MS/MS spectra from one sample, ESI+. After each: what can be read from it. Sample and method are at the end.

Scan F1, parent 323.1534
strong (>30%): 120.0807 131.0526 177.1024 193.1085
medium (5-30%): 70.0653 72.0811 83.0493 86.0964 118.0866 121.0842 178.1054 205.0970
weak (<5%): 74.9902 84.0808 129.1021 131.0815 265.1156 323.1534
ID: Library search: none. Candidate ion formulas, none certain: C15H23N4O2S+ (87% of fragment height). Fragments with one fitting formula: 120.0807 C8H10N+, 118.0866 C5H12NO2+, 86.0964 C5H12N+, 83.0493 C5H7O+, 72.0811 C4H10N+, 70.0653 C4H8N+. Commonly read as 120.0807 (phenylalanine immonium), though other structures fit. RT = 141 s

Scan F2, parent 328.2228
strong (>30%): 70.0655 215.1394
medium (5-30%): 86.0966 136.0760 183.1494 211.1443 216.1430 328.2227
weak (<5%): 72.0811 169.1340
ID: Tentatively CCC(C)C(NC(=O)C1CCCN1C(=O)C(N)C(C)C)C(=O)O or a related isomer (C16H29N3O4, [M+H]+). (p = 0.52). RT = 141 s.
Fragment ions: 70.0655 C4H8N+; 86.0966 C5H12N+; 136.0760 C8H10NO+; 183.1494 C10H19N2O+; 211.1443 C11H19N2O2+; 215.1394 C10H19N2O3+; 328.2227 C16H30N3O4+ (precursor)
Possible structures for C16H29N3O4 [M+H]+ (probability): Ile-Pro-Val, CCC(C)C(N)C(=O)N1CCCC1C(=O)NC(C(=O)O)C(C)C: 0.28; Leu-Pro-Val, CC(C)CC(N)C(=O)N1CCCC1C(=O)NC(C(=O)O)C(C)C: 0.10; CCC(C)C(NC(=O)C1CCCN1C(=O)C(N)C(C)C)C(=O)O: 0.03; not listed: 0.59

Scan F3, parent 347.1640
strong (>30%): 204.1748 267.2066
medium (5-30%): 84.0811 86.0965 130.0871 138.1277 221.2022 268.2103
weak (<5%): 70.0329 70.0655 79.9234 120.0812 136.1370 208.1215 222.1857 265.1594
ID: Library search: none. No confident formula. Mass differences fit SO3 to 267.2066. Fragments with one fitting formula: 138.1277 C9H16N+, 86.0965 C5H12N+, 84.0811 C5H10N+. Commonly read as 84.0811 (lysine or pipecolate immonium), though other structures fit. RT = 141 s

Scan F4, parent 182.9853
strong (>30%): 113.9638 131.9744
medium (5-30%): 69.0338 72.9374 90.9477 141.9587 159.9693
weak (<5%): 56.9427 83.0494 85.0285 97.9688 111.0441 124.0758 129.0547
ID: Likely inorganic or metal-containing ion. (p = 0.80). RT = 143 s

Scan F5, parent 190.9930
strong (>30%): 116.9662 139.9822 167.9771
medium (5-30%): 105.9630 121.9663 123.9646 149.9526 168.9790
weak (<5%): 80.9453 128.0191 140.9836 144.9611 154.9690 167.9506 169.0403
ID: Likely inorganic or metal-containing ion. (p = 0.80). RT = 144 s

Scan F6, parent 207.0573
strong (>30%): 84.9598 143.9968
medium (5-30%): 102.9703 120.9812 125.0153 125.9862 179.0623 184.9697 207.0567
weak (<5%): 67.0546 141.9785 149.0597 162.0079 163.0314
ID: Reads as calcium adduct ion (CaC6H16N2OCl+). (p = 0.67). RT = 145 s

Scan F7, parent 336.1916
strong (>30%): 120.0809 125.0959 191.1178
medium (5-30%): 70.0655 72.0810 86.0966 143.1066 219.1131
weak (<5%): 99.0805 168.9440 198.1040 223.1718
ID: Tentatively Ala-Phe-Val, CC(N)C(=O)NC(Cc1ccccc1)C(=O)NC(C(=O)O)C(C)C or a related isomer (C17H25N3O4, [M+H]+). (p = 0.50). RT = 146 s.
Fragment ions: 70.0655 C4H8N+; 72.0810 C4H10N+; 86.0966 C5H12N+; 99.0805 C6H11O+; 120.0809 C8H10N+; 125.0959 C8H13O+; 143.1066 C8H15O2+; 191.1178 C11H15N2O+; 219.1131 C12H15N2O2+
Possible structures for C17H25N3O4 [M+H]+ (probability): Ala-Phe-Val, CC(N)C(=O)NC(Cc1ccccc1)C(=O)NC(C(=O)O)C(C)C: 0.08; Phe-Ala-Val, CC(NC(=O)C(N)Cc1ccccc1)C(=O)NC(C(=O)O)C(C)C: 0.03; not listed: 0.89

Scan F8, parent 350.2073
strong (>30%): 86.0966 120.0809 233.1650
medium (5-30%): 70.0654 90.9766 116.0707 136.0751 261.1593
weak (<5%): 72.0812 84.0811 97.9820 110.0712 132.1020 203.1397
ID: Tentatively Phe-Ile-Ala, CCC(C)C(NC(=O)C(N)Cc1ccccc1)C(=O)NC(C)C(=O)O or a related isomer (C18H27N3O4, [M+H]+). Likely class: Polypeptides. (p = 0.52). RT = 148 s.
Fragment ions: 70.0654 C4H8N+; 72.0812 C4H10N+; 86.0966 C5H12N+; 116.0707 C5H10NO2+; 120.0809 C8H10N+; 136.0751 C8H10NO+; 203.1397 C9H19N2O3+; 233.1650 C14H21N2O+; 261.1593 C15H21N2O2+ loss of C3H7NO2
Possible structures for C18H27N3O4 [M+H]+ (probability): Phe-Ile-Ala, CCC(C)C(NC(=O)C(N)Cc1ccccc1)C(=O)NC(C)C(=O)O: 0.07; Leu-Phe-Ala, CC(C)CC(N)C(=O)NC(Cc1ccccc1)C(=O)NC(C)C(=O)O: 0.06; Ile-Phe-Ala, CCC(C)C(N)C(=O)NC(Cc1ccccc1)C(=O)NC(C)C(=O)O: 0.04; Phe-Ala-Ile, CCC(C)C(NC(=O)C(C)NC(=O)C(N)Cc1ccccc1)C(=O)O: 0.03; not listed: 0.80

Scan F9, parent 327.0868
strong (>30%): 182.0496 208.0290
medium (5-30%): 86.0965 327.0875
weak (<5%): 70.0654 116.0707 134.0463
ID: Tentatively CSc1nc(NC(=O)NC(C(=O)O)C(C)O)c2[nH]cnc2n1 (C11H14N6O4S, [M+H]+). (p = 0.56). RT = 149 s.
Fragment ions: 86.0965 C5H12N+; 116.0707 C5H10NO2+; 182.0496 C6H8N5S+; 208.0290 C7H6N5OS+; 327.0875 C11H15N6O4S+ (precursor)
Possible structures for C11H14N6O4S [M+H]+ (probability): CSc1nc(NC(=O)NC(C(=O)O)C(C)O)c2[nH]cnc2n1: 0.56; not listed: 0.44

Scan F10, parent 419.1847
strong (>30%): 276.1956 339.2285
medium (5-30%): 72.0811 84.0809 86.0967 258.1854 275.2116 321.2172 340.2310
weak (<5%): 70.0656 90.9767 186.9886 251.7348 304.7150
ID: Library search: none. Candidate ion formulas, none certain: C18H31N2O7S+ (80% of fragment height). Top candidate: [M+H]+ of C18H30N2O7S. Assuming C18H31N2O7S+: assigned ions: 339.2285 C18H31N2O4+, 321.2172 C18H29N2O3+, 276.1956 C17H26NO2+, 275.2116 C17H27N2O+, 258.1854 C17H24NO+, 86.0967 C5H12N+, 84.0809 C5H10N+, 72.0811 C4H10N+, 70.0656 C4H8N+. Mass differences fit SO3 to 339.2285. RT = 149 s

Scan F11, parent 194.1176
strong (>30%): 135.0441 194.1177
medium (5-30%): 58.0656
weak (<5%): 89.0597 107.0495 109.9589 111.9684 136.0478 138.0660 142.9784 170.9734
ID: Tentatively (4-carboxyphenyl)methyl-trimethylazanium, C[N+](C)(C)Cc1ccc(C(=O)O)cc1 (C11H16NO2, [M]+). (p = 0.57). RT = 149 s.
Fragment ions: 58.0656 C3H8N+; 107.0495 C7H7O+ loss of C4H9NO; 135.0441 C8H7O2+ loss of C3H9N; 194.1177 C11H16NO2+ (precursor)
Possible structures for C11H16NO2 [M]+ (probability): (4-carboxyphenyl)methyl-trimethylazanium, C[N+](C)(C)Cc1ccc(C(=O)O)cc1: 0.57; (3-carboxyphenyl)methyl-trimethylazanium, C[N+](C)(C)Cc1cccc(C(=O)O)c1: 0.06; not listed: 0.37

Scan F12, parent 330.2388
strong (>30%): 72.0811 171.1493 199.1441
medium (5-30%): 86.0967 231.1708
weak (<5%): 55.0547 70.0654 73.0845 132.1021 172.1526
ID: C16H32N3O4+; most likely C16H31N3O4 as [M+H]+. No structure assigned. (p = 0.99). RT = 150 s.
Fragment ions: 72.0811 C4H10N+; 86.0967 C5H12N+; 171.1493 C9H19N2O+; 199.1441 C10H19N2O2+; 231.1708 C11H23N2O3+ loss of C5H9NO
Possible structures for C16H31N3O4 [M+H]+ (probability): Val-Val-Leu, CC(C)CC(NC(=O)C(NC(=O)C(N)C(C)C)C(C)C)C(=O)O: 0.29; Val-Val-Ile, CCC(C)C(NC(=O)C(NC(=O)C(N)C(C)C)C(C)C)C(=O)O: 0.18; not listed: 0.53

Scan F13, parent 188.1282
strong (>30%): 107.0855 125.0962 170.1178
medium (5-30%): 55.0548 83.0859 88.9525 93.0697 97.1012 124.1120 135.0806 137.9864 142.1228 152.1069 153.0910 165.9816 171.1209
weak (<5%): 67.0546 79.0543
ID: Tentatively 9-amino-9-oxononanoic acid, NC(=O)CCCCCCCC(=O)O (C9H17NO3, [M+H]+). Likely class: Fatty Acyls. (p = 0.52). RT = 154 s.
Fragment ions: 55.0548 C4H7+; 83.0859 C6H11+; 93.0697 C7H9+ loss of C2H9NO3; 97.1012 C7H13+ loss of C2H5NO3; 107.0855 C8H11+ loss of CH7NO3; 124.1120 C8H14N+ loss of CH2O2 + H2O; 125.0962 C8H13O+ loss of CH5NO2; 135.0806 C9H11O+ loss of 2 H2O + NH3; 142.1228 C8H16NO+ loss of CH2O2; 152.1069 C9H14NO+ loss of 2 H2O; 153.0910 C9H13O2+ loss of H2O + NH3; 170.1178 C9H16NO2+ loss of H2O
Possible structures for C9H17NO3 [M+H]+ (probability): 9-amino-9-oxononanoic acid, NC(=O)CCCCCCCC(=O)O: 0.52; 8-amino-7-oxononanoic acid, CC(N)C(=O)CCCCCC(=O)O: 0.07; 8-amino-2-methyl-8-oxooctanoic acid, CC(CCCCCC(N)=O)C(=O)O: 0.05; not listed: 0.36

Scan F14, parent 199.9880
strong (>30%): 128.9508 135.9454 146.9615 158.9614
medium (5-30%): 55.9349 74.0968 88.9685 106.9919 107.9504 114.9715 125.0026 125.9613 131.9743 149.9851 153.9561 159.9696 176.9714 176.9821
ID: Likely inorganic or metal-containing ion. (p = 0.80). RT = 154 s

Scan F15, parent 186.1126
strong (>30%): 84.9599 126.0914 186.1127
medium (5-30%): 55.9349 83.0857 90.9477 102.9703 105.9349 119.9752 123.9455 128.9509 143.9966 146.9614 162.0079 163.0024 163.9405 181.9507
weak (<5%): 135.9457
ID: C9H16NO3+; most likely C9H15NO3 as [M+H]+. No structure assigned. (p = 0.78). RT = 158 s.
Fragment ions: 83.0857 C6H11+; 126.0914 C7H12NO+ loss of C2H4O2; 186.1127 C9H16NO3+ (precursor)

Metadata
Organism or sample type: Mus musculus
MS platform: Q Exactive
Preparation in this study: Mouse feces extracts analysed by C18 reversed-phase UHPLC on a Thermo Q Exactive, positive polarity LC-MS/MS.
Medium: high-fat diet
Genotype: Fpr1 knockout
Material: feces
Data set: SEED - Fpr1
Accession: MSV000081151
